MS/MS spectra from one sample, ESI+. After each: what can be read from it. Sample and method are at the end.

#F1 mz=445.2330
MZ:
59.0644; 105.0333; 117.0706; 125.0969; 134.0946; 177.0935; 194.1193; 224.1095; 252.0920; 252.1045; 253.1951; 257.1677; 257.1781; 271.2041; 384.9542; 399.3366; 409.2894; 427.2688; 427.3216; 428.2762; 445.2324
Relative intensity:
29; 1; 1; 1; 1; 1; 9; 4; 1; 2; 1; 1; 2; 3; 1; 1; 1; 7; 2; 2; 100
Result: The ion is C24H33N2O6+. Another ion of the same compound would help confirm this. tR 33 s.

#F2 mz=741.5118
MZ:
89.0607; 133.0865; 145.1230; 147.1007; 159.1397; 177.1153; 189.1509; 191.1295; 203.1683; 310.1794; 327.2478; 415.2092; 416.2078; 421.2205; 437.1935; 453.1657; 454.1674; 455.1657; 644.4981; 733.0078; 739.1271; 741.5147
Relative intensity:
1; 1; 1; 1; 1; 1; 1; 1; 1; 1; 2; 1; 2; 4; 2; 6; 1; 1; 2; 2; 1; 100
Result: Small ions: 145.1230 C8H17O2+, 133.0865 C6H13O3+, 89.0607 C4H9O2+. No confident formula. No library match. tR 44 s.

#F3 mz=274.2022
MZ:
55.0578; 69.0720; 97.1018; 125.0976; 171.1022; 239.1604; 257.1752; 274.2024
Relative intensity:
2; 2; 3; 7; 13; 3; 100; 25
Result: Ion C14H28NO4+, likely [M+NH4]+ of C14H24O4; structure open. (p = 0.84). tR 45 s.
Peak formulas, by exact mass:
- 274.2024 = precursor
- 257.1752 = C14H25O4+
- 171.1022 = C9H15O3+
Candidates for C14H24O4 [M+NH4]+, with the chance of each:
- 0.46 1,7-dioxacyclohexadecane-8,16-dione, O=C1CCCCCCCC(=O)OCCCCCO1
- 0.21 3,3-dimethyl-1,5-dioxacyclotetradecane-6,14-dione, CC1(C)COC(=O)CCCCCCCC(=O)OC1
- 0.04 1,4-dioxacyclohexadecane-5,16-dione, O=C1CCCCCCCCCCC(=O)OCCO1
- 0.03 2,3-dimethyl-1,4-dioxacyclotetradecane-5,14-dione, CC1OC(=O)CCCCCCCCC(=O)OC1C
- 0.26 none of these

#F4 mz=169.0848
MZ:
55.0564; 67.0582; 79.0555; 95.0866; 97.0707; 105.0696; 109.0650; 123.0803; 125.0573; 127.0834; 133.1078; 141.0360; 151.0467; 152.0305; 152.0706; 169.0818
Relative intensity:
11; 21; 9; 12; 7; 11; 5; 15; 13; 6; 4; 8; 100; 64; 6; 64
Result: Precursor loses CH2O2 to 123.0803, CH2O2 + H2O to 105.0696. Small ions: 105.0696 C8H9+. No confident formula. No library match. tR 22 s.

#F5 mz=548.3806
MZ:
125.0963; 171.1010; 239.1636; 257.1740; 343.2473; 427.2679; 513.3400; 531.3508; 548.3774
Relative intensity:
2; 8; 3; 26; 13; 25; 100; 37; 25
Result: Ion C28H54NO9+, likely [M+NH4]+ of C28H50O9; structure open. (p = 0.83). tR 30 s.
Peak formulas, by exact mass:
- 548.3774 = precursor
- 531.3508 = C28H51O9+
- 513.3400 = C28H49O8+
- 343.2473 = C19H35O5+
- 257.1740 = C14H25O4+
- 171.1010 = C9H15O3+

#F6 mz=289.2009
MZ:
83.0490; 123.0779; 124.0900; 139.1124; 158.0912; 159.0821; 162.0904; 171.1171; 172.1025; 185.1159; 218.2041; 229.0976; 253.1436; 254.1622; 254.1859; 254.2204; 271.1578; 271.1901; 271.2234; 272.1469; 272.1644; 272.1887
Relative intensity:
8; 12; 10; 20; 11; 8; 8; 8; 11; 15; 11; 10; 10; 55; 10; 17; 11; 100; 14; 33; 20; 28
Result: Best ion formula, uncertain: C15H29O5+. A better scan would help confirm this. tR 30 s.

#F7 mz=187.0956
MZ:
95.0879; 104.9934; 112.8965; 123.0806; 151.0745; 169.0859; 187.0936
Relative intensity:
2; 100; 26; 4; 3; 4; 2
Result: The ion is C9H15O4+. A better scan would help confirm this. Much of the strong signal is not assigned to this ion. tR 22 s.

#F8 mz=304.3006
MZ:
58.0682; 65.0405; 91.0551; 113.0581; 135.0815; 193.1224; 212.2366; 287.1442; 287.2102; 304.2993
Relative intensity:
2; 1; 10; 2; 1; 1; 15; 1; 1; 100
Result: Likely Benzododecinium, CCCCCCCCCCCC[N+](C)(C)Cc1ccccc1 or a close isomer (C21H38N, [M]+). Class: Benzene and substituted derivatives. A better scan would help confirm this. (p = 0.71). tR 66 s.
Peak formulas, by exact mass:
- 304.2993 = precursor
- 212.2366 = C14H30N+
- 91.0551 = C7H7+
Candidates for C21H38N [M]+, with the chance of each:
- 0.71 Benzododecinium, CCCCCCCCCCCC[N+](C)(C)Cc1ccccc1
- 0.29 none of these

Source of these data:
Sample: run type: pooled QC; method: positive mode
Study: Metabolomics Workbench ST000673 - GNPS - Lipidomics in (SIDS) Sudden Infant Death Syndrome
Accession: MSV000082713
